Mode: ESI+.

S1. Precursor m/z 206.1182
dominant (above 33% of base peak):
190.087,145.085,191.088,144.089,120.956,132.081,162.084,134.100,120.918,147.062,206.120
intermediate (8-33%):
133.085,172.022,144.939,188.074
Likely Dehydrosalsolidine, COc1cc2c(cc1OC)C(C)=NCC2 (C12H15NO2, [M+H]+). Some main peaks are unassigned, so the spectrum may be mixed. Retention time: 155 s.

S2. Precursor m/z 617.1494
dominant (above 33% of base peak):
617.150 [precursor],331.103,268.992,471.087 [C21H20NaO11+],559.513,423.478
intermediate (8-33%):
518.052,308.027,381.144,491.890,494.932,152.981,314.925,408.097,540.012,334.083,299.931,405.159 [C21H25O8+],322.150,345.027,614.357,199.997
[M+Na]+ of C27H30O15; a weak lead is kaempferol-3-O-rutinoside, CC1OC(OCC2OC(Oc3c(-c4ccc(O)cc4)oc4cc(O)cc(O)c4c3=O)C(O)C(O)C2O)C(O)C(O)C1O or something close to it. Retention time: 214 s.
Possible structures for C27H30O15 [M+Na]+ (probability): kaempferol-3-O-rutinoside, CC1OC(OCC2OC(Oc3c(-c4ccc(O)cc4)oc4cc(O)cc(O)c4c3=O)C(O)C(O)C2O)C(O)C(O)C1O (0.56) | something else (0.44)

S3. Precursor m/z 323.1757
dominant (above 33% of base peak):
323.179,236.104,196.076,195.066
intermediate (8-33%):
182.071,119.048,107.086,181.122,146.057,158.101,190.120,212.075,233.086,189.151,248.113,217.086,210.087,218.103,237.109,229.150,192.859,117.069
C20H23N2O2+; most likely C20H22N2O2 as [M+H]+. No structure assigned. Retention time: 188 s.

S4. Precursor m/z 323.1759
dominant (above 33% of base peak):
323.176 [precursor],236.106 [C16H14NO+]
intermediate (8-33%):
210.089,158.061 [C10H8NO+],132.046 [C8H6NO+],196.073,237.115,147.061,218.095 [C16H12N+],172.118,162.129 [C11H16N+],195.070,209.083,180.075,167.075,116.070 [C5H10NO2+],146.063,238.126,168.080 [C12H10N+],217.082,234.099,119.085 [C9H11+]
[M+H]+ of C20H22N2O2; best candidate, uncertain: Gelsemine, C=CC12CN(C)C3C4COC(CC41)C1(C(=O)Nc4ccccc41)C32. Likely class: Gelsemium alkaloids. Retention time: 192 s.
Possible structures for C20H22N2O2 [M+H]+ (probability): Gelsemine, C=CC12CN(C)C3C4COC(CC41)C1(C(=O)Nc4ccccc41)C32 (0.62) | something else (0.38)

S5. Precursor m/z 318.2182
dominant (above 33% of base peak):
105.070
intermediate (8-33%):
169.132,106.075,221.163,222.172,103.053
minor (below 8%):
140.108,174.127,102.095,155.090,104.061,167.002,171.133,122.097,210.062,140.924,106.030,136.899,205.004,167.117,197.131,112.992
Ranked ion formulas (unconfirmed): C18H28N3O2+ (71% of fragment height). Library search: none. Retention time: 232 s.

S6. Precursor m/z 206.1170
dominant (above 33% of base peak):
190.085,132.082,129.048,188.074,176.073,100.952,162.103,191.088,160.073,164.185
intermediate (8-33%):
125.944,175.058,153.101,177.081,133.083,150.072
Best ion formula, uncertain: C12H16NO2+. Some main peaks are unassigned, so the spectrum may be mixed. Retention time: 150 s.

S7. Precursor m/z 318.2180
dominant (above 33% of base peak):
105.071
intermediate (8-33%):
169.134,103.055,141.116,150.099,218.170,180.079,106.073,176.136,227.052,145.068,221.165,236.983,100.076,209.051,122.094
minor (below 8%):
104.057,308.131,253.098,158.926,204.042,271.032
Ranked ion formulas (unconfirmed): C16H33NO3P+ (43% of fragment height); C18H28N3O2+ (58% of fragment height). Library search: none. Retention time: 233 s.

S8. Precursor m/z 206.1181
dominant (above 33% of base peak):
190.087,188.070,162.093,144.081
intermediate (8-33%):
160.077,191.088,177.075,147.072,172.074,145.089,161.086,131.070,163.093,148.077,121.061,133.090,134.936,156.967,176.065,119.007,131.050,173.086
[M+H]+ of C12H15NO2; a weak lead is Dehydrosalsolidine, COc1cc2c(cc1OC)C(C)=NCC2 or something close to it. Some main peaks are unassigned, so the spectrum may be mixed. Retention time: 173 s.

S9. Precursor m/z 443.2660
dominant (above 33% of base peak):
112.077 [C6H10NO+],443.265 [precursor],280.204,119.050 [C8H7O+],211.144 [C11H19N2O2+]
intermediate (8-33%):
113.081,219.135 [C9H19N2O4+],346.214 [C19H28N3O3+],136.074,182.141,172.981,388.841,236.141 [C12H18N3O2+],348.229 [C19H30N3O3+],224.139 [C11H18N3O2+],163.823,175.019,308.197 [C16H26N3O3+],212.146,223.104,341.193,140.072 [C7H10NO2+]
C24H35N4O4+; most likely C24H34N4O4 as [M+H]+. No structure assigned. A better scan would help confirm this. Retention time: 234 s.

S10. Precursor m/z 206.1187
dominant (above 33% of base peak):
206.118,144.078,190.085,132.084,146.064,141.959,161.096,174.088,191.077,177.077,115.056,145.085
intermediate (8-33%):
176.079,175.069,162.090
C12H16NO2+; most likely C12H15NO2 as [M+H]+. No structure assigned. Some main peaks are unassigned, so the spectrum may be mixed. Retention time: 140 s.

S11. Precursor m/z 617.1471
dominant (above 33% of base peak):
617.146 [precursor],331.098,309.035,287.052
intermediate (8-33%):
308.031,379.038,324.995,332.105,124.995,288.065,187.074 [C10H12NaO2+],145.092,385.035 [C13H14NaO12+],545.255,326.082,103.085,471.089 [C21H20NaO11+],361.020,302.200,487.057,222.192,290.052
[M+Na]+ of C27H30O15; a weak lead is kaempferol-3-O-rutinoside, CC1OC(OCC2OC(Oc3c(-c4ccc(O)cc4)oc4cc(O)cc(O)c4c3=O)C(O)C(O)C2O)C(O)C(O)C1O or something close to it. Retention time: 225 s.
Possible structures for C27H30O15 [M+Na]+ (probability): kaempferol-3-O-rutinoside, CC1OC(OCC2OC(Oc3c(-c4ccc(O)cc4)oc4cc(O)cc(O)c4c3=O)C(O)C(O)C2O)C(O)C(O)C1O (0.67) | CC1OC(OCC2OC(Oc3c(-c4ccc(O)c(O)c4)oc4cccc(O)c4c3=O)C(O)C(O)C2O)C(O)C(O)C1O (0.05) | Kaempferol-3-O-glucoside-3''-rhamnoside, CC1OC(OC2C(O)C(CO)OC(Oc3c(-c4ccc(O)cc4)oc4cc(O)cc(O)c4c3=O)C2O)C(O)C(O)C1O (0.04) | something else (0.24)

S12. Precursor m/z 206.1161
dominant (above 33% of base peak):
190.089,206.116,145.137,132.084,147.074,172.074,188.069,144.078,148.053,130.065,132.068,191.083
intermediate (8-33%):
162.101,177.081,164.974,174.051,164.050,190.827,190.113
Best ion formula, uncertain: C12H16NO2+. A better scan would help confirm this. Some main peaks are unassigned, so the spectrum may be mixed. Retention time: 153 s.

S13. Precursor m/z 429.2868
dominant (above 33% of base peak):
105.070 [C8H9+],183.148 [C10H19N2O+],112.076 [C6H10NO+],332.238 [C19H30N3O2+],211.147,280.201 [C15H26N3O2+],429.285 [precursor]
intermediate (8-33%):
211.090,124.115,146.071 [C8H8N3+],227.142,113.081,212.138 [C10H18N3O2+],313.866,359.238,175.132,321.126,282.893,311.069,144.051,239.096,272.000
Best ion formula, uncertain: C24H37N4O3+. Retention time: 221 s.

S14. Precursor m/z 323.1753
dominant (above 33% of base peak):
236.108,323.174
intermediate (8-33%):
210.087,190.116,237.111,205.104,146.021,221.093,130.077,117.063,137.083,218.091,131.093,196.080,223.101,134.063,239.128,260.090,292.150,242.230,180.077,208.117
Best ion formula, uncertain: C20H23N2O2+. Some main peaks are unassigned, so the spectrum may be mixed. Retention time: 191 s.

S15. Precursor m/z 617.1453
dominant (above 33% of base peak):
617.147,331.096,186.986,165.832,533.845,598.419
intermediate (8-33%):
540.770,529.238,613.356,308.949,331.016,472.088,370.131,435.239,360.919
Best ion formula, uncertain: C27H30NaO15+. Retention time: 212 s.

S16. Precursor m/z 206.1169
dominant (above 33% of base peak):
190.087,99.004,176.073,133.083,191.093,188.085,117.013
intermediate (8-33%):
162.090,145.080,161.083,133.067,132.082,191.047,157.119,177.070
Composition C12H16NO2+; not identified further. Some main peaks are unassigned, so the spectrum may be mixed. Retention time: 124 s.

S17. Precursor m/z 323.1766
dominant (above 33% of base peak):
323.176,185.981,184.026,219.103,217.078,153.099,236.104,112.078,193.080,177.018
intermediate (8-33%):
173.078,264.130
Best ion formula, uncertain: C20H23N2O2+. A better scan would help confirm this. Some main peaks are unassigned, so the spectrum may be mixed. Retention time: 182 s.

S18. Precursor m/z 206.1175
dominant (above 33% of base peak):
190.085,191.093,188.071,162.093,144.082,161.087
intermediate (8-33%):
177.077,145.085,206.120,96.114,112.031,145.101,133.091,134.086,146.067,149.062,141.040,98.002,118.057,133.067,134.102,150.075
[M+H]+ of C12H15NO2; best candidate, uncertain: Dehydrosalsolidine, COc1cc2c(cc1OC)C(C)=NCC2. Some main peaks are unassigned, so the spectrum may be mixed. Retention time: 172 s.

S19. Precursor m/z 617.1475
dominant (above 33% of base peak):
617.148 [precursor],308.025,333.113,331.097,332.103,242.946,366.049,312.978 [C9H6NaO11+],464.902
intermediate (8-33%):
291.114,309.031,288.059,284.204,185.070,261.971,478.018,308.067,468.777,296.144,198.898,540.312,277.059 [C10H13O9+]
[M+Na]+ of C27H30O15; a weak lead is kaempferol-3-O-rutinoside, CC1OC(OCC2OC(Oc3c(-c4ccc(O)cc4)oc4cc(O)cc(O)c4c3=O)C(O)C(O)C2O)C(O)C(O)C1O or something close to it. Likely class: Flavonoids. Retention time: 222 s.
Possible structures for C27H30O15 [M+Na]+ (probability): kaempferol-3-O-rutinoside, CC1OC(OCC2OC(Oc3c(-c4ccc(O)cc4)oc4cc(O)cc(O)c4c3=O)C(O)C(O)C2O)C(O)C(O)C1O (0.32) | Kaempferol-7-O-neohesperidoside, CC1OC(OC2C(Oc3c(-c4ccc(O)cc4)oc4cc(O)cc(O)c4c3=O)OC(CO)C(O)C2O)C(O)C(O)C1O (0.06) | kaempfenol-3-rham(4)-gluc, CC1OC(OC2C(CO)OC(Oc3c(-c4ccc(O)cc4)oc4cc(O)cc(O)c4c3=O)C(O)C2O)C(O)C(O)C1O (0.03) | CC1OC(Oc2cc(O)c3c(=O)c(OC4OC(C(O)CO)C(O)C4O)c(-c4ccc(O)cc4)oc3c2)C(O)C(O)C1O (0.03) | CC1OC(OC2C(Oc3c(-c4ccc(O)c(O)c4)oc4cccc(O)c4c3=O)OC(CO)C(O)C2O)C(O)C(O)C1O (0.03) | something else (0.53)

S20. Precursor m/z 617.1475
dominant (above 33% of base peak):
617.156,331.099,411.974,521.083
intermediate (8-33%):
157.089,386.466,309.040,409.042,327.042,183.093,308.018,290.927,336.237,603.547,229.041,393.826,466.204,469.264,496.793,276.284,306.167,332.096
Best ion formula, uncertain: C27H30NaO15+. A better scan would help confirm this. Some main peaks are unassigned, so the spectrum may be mixed. Retention time: 215 s.

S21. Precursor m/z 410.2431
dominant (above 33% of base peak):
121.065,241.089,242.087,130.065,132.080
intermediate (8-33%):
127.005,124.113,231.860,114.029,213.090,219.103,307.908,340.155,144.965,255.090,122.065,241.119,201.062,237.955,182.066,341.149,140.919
[M+H]+ of C24H31N3O3; probably CCC(C)C(NC(=O)C1Cc2ccccc2CN1)C(=O)NCc1ccc(OC)cc1 or a near isomer. Retention time: 248 s.

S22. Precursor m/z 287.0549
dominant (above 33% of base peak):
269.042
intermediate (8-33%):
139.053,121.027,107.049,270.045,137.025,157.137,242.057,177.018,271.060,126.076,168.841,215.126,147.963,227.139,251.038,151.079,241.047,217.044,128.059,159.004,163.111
Composition C15H11O6+; not identified further. Retention time: 258 s.

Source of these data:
Mass spectrometer: maXis
Preparation in this study: Compounds diluted from 10 mM DMSO stock to 10 µM in methanol; Kinetex C18 column, 7 min water-acetonitrile gradient with 0.1% formic acid; maXis qTOF, positive ESI, data-dependent MS/MS.
Method: Bruker maXis qTOF, positive ESI, C18 reversed phase LC-MS/MS
Run type: standard
Material: natural product library compound MLS001162662
Title: NIH Natural Products Library
